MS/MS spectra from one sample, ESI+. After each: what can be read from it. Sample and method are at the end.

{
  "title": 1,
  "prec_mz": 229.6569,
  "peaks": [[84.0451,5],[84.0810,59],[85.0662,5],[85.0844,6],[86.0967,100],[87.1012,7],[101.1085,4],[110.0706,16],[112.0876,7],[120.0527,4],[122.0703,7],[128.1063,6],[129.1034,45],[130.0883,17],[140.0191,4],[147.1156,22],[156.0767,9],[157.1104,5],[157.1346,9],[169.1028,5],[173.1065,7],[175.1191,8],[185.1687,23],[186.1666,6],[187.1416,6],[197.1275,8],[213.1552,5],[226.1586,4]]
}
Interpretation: No formula scored well. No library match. Elutes at 52 s.

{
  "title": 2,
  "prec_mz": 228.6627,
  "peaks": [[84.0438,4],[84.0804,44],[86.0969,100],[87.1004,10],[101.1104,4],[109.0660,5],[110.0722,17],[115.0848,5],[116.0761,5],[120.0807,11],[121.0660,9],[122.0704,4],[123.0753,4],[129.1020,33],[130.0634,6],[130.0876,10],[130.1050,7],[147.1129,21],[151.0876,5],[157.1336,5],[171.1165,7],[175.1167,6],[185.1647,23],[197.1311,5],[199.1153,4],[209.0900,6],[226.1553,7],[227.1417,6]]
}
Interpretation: No formula scored well. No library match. Elutes at 53 s.

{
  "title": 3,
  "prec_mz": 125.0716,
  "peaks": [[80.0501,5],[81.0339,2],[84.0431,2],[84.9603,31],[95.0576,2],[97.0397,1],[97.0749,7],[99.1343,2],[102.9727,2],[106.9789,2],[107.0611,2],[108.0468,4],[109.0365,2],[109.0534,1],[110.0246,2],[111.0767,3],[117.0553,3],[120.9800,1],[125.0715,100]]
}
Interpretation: C6H9N2O+; most likely C6H8N2O as [M+H]+. No structure assigned. Elutes at 54 s.

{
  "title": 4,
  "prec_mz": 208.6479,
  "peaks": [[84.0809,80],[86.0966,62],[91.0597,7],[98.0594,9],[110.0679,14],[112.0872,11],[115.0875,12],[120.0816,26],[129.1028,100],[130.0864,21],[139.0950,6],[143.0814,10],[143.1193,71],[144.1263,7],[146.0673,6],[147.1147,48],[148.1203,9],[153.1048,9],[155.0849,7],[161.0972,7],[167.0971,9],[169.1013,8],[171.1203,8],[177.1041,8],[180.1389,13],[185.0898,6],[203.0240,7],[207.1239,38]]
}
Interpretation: No formula scored well. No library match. Elutes at 54 s.

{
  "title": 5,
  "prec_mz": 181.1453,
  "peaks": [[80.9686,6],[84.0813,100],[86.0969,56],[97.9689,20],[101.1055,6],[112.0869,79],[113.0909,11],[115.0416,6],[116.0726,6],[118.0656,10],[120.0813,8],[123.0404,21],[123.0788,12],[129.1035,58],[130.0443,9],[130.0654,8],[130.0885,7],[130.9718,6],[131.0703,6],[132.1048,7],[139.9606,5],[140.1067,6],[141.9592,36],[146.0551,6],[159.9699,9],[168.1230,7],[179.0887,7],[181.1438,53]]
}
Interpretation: C9H17N4+; most likely C9H16N4 as [M+H]+. No structure assigned. This scan alone may not settle the call. Elutes at 56 s.
Peak assignments: 181.1438 precursor; 123.0788 C6H9N3+•; 120.0813 C8H10N+ loss of CH7N3; 112.0869 C5H10N3+ loss of C4H7N; 86.0969 C5H12N+ loss of C4H5N3; 84.0813 C5H10N+ loss of C4H7N3

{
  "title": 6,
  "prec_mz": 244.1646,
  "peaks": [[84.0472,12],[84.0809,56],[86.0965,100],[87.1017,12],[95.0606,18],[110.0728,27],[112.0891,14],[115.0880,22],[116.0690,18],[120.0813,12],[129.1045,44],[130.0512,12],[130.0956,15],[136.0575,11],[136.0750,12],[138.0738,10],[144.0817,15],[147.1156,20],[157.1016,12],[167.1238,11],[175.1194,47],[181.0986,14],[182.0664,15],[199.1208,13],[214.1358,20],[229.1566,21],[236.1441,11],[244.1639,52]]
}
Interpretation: Small ions: 95.0606 C5H7N2+, 86.0965 C5H12N+, 84.0809 C5H10N+. No formula scored well. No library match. Elutes at 58 s.

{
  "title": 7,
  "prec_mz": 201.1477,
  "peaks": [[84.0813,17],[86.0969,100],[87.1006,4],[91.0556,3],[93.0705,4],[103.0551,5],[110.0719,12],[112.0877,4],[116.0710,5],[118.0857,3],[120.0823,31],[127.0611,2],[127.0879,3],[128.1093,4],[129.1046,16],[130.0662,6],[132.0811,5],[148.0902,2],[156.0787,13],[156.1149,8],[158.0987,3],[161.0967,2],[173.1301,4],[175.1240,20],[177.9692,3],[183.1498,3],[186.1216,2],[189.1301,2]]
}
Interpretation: No formula scored well. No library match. Elutes at 58 s.

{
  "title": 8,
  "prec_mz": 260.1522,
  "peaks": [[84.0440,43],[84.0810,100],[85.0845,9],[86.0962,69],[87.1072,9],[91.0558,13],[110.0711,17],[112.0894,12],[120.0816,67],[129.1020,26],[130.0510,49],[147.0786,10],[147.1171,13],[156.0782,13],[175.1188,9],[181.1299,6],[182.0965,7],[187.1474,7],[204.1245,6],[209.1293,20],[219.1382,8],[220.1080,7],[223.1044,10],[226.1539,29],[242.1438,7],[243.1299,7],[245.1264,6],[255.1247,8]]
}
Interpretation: Small ions: 130.0510 C5H8NO3+, 110.0711 C5H8N3+, 86.0962 C5H12N+, 84.0810 C5H10N+, 84.0440 C4H6NO+. Formula candidates: C13H18N5O+ (score 0.14, explains 59%). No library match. Elutes at 58 s.

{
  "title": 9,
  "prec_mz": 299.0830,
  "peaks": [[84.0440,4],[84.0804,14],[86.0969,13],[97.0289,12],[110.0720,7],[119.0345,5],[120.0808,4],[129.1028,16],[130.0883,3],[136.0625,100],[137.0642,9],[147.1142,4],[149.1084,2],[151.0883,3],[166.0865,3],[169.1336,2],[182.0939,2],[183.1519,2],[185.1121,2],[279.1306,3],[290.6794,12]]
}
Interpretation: Tentatively 5'-Methylthioinosine, CSCC1OC(n2cnc3c(=O)[nH]cnc32)C(O)C1O or a related isomer (C11H14N4O4S, [M+H]+). The call may need more than this one scan. Elutes at 59 s.
Peak assignments: 136.0625 C7H8N2O+•; 120.0808 C8H10N+; 110.0720 C5H8N3+; 97.0289 C5H5O2+; 86.0969 C5H12N+; 84.0804 C5H10N+
Chance of each structure for C11H14N4O4S [M+H]+: 5'-Methylthioinosine, CSCC1OC(n2cnc3c(=O)[nH]cnc32)C(O)C1O 43%; CSC1OC(Cn2cnc3c(=O)[nH]cnc32)C(O)C1O 4%; other 53%

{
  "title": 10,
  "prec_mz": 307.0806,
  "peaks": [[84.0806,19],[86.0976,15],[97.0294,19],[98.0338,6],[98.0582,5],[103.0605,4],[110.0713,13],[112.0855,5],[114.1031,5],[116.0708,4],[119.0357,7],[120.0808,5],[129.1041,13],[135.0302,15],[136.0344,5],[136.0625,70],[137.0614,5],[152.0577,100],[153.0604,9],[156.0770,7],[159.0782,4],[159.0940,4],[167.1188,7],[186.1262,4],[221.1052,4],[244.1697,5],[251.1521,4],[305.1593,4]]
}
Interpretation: Small ions: 120.0808 C8H10N+, 97.0294 C5H5O2+, 86.0976 C5H12N+, 84.0806 C5H10N+. No formula scored well. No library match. Elutes at 59 s.

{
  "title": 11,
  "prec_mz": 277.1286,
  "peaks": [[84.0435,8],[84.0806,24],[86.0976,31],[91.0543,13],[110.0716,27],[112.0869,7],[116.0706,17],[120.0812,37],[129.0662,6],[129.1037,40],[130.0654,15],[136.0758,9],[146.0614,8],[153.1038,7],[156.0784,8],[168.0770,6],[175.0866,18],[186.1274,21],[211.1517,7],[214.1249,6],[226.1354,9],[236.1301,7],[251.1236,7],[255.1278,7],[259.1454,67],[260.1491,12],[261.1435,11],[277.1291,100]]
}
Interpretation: Small ions: 130.0654 C9H8N+, 120.0812 C8H10N+, 116.0706 C5H10NO2+, 112.0869 C5H10N3+, 86.0976 C5H12N+, 84.0806 C5H10N+. No formula scored well. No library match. Elutes at 60 s.

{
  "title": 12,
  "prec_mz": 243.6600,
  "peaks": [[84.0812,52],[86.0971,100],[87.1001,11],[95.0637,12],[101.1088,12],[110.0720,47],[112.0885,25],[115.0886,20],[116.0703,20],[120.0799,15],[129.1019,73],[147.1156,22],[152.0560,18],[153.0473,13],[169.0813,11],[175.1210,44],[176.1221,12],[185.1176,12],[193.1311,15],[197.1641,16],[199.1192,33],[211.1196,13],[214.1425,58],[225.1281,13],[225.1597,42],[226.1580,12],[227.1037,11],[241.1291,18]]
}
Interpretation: No formula scored well. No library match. Elutes at 60 s.

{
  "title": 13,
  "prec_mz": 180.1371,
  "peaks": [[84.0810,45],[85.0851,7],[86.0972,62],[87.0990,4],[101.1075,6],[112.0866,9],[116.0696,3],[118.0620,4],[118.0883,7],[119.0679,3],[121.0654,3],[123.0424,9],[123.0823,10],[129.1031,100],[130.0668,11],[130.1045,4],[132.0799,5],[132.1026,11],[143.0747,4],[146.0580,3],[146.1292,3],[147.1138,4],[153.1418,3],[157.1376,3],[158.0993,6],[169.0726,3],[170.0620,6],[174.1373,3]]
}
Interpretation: Small ions: 112.0866 C5H10N3+, 86.0972 C5H12N+, 84.0810 C5H10N+. No formula scored well. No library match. Elutes at 62 s.

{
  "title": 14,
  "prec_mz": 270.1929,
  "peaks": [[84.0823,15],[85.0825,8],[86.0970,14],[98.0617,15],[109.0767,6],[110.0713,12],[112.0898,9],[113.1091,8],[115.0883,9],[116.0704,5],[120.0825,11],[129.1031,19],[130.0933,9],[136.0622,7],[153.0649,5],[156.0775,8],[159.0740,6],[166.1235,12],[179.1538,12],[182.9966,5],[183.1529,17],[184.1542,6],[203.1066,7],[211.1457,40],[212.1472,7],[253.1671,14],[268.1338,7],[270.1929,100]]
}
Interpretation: Composition C12H24N5O2+; not identified further. This scan alone may not settle the call. Elutes at 65 s.

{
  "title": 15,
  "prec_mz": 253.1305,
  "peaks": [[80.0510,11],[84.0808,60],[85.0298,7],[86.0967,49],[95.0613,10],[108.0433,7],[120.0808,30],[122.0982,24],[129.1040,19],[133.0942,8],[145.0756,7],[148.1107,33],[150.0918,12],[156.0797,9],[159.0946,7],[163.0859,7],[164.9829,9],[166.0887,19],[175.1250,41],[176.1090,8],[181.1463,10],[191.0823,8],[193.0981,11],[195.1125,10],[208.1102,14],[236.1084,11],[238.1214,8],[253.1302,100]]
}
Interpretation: Tentative composition C11H17N4O3+. This scan alone may not settle the call. Elutes at 67 s.

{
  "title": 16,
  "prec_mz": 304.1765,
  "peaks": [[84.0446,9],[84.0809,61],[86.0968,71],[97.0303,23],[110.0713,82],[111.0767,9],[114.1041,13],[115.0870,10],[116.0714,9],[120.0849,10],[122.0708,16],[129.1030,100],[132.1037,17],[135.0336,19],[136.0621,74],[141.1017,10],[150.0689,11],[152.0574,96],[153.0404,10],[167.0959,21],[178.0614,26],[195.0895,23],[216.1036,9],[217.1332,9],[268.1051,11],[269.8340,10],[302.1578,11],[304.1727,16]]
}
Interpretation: Tentatively N=C(N)NCCCC1NC(=O)C(Cc2ccccc2)NC1=O or a related isomer (C15H21N5O2, [M+H]+). This scan alone may not settle the call. Elutes at 68 s.
Peak assignments: 217.1332 C13H17N2O+ loss of C2H5N3O; 216.1036 C13H14NO2+ loss of C2H8N4; 178.0614 C8H8N3O2+; 153.0404 C5H5N4O2+; 152.0574 C5H6N5O+; 141.1017 C7H13N2O+; 136.0621 C5H6N5+; 129.1030 C6H13N2O+; 122.0708 C6H8N3+; 116.0714 C5H10NO2+; 115.0870 C5H11N2O+; 110.0713 C5H8N3+; 86.0968 C5H12N+; 84.0809 C5H10N+; 84.0446 C4H6NO+
Chance of each structure for C15H21N5O2 [M+H]+: N=C(N)NCCCC1NC(=O)C(Cc2ccccc2)NC1=O 51%; other 49%

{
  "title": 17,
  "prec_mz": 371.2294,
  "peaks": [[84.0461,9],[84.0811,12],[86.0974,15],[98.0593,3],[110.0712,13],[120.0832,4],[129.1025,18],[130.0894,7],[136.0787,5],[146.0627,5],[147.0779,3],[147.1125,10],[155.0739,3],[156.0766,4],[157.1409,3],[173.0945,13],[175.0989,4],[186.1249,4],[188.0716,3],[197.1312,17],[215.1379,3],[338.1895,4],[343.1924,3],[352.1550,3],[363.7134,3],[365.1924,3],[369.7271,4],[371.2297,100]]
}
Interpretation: Composition C17H31N4O5+; not identified further. This scan alone may not settle the call. Elutes at 71 s.

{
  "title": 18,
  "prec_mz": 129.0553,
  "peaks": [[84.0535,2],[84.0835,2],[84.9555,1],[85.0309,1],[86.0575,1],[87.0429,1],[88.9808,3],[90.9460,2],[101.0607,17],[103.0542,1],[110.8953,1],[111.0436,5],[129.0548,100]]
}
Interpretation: C6H9O3+; most likely C6H8O3 as [M+H]+. No structure assigned. This scan alone may not settle the call. Elutes at 75 s.
Peak assignments: 129.0548 precursor; 111.0436 C6H7O2+ loss of H2O; 101.0607 C5H9O2+ loss of CO

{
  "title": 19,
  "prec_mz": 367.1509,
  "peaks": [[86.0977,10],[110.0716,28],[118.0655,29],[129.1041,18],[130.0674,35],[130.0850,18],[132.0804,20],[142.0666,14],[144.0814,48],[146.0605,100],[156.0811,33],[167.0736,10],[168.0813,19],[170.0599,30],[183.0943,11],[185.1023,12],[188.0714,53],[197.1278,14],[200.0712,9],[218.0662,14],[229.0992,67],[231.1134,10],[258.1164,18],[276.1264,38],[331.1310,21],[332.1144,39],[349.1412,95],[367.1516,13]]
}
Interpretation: Tentatively 1-beta-D-Glucopyranosyl-L-tryptophan, NC(Cc1cn(C2OC(CO)C(O)C(O)C2O)c2ccccc12)C(=O)O (C17H22N2O7, [M+H]+). Likely class: Nucleoside and nucleotide analogues. Elutes at 76 s.
Peak assignments: 367.1516 precursor; 349.1412 C17H21N2O6+ loss of H2O; 332.1144 C17H18NO6+ loss of H2O + NH3; 331.1310 C17H19N2O5+ loss of 2 H2O; 231.1134 C13H15N2O2+; 218.0662 C8H12NO6+; 200.0712 C12H10NO2+; 197.1278 C10H17N2O2+; 188.0714 C11H10NO2+; 170.0599 C11H8NO+; 168.0813 C12H10N+; 156.0811 C11H10N+; 146.0605 C9H8NO+; 144.0814 C10H10N+; 132.0804 C9H10N+; 118.0655 C8H8N+
Chance of each structure for C17H22N2O7 [M+H]+: 1-beta-D-Glucopyranosyl-L-tryptophan, NC(Cc1cn(C2OC(CO)C(O)C(O)C2O)c2ccccc12)C(=O)O 66%; Tryptophan 2-C-mannoside, NC(Cc1c(C2OC(CO)C(O)C(O)C2O)[nH]c2ccccc12)C(=O)O 9%; other 25%

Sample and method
Organism or sample type: Eggerthella lenta
Acquired on: maXis
Study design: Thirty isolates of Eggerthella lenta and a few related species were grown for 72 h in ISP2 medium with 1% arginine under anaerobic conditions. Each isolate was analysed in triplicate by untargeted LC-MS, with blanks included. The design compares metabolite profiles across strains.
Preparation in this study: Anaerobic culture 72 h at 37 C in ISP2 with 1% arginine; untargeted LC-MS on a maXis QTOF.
Sample metadata: method: maXis; medium: ISP2 with 1% arginine; time: 72 h; strain: 1356FAA; setting: anaerobic, 37 C
Title: UCSF E lenta cultures of 30 isolates
